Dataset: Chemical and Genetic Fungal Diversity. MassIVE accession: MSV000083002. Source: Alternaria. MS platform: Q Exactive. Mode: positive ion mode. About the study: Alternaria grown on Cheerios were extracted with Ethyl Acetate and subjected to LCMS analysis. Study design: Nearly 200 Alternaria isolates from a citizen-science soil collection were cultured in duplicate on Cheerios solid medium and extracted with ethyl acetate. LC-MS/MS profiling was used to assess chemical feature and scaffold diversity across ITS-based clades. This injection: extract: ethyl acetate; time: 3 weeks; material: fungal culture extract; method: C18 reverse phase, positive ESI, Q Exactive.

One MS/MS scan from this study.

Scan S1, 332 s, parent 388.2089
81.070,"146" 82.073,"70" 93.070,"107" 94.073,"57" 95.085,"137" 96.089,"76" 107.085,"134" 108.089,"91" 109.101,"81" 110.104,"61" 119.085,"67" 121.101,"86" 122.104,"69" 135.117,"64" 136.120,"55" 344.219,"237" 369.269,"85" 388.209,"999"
Likely formula C20H31NO5 ([M+Na]+, ion C20H31NNaO5+). This ion alone may not settle the call. Confidence 0.81.
Peak assignments: 81.070 = C6H9+ | 93.070 = C7H9+ | 95.085 = C7H11+ | 107.085 = C8H11+ | 109.101 = C8H13+ | 119.085 = C9H11+ | 135.117 = C10H15+ | 344.219 = C19H31NNaO3+ (CO2 lost) | 388.209 = C20H31NNaO5+ (precursor)
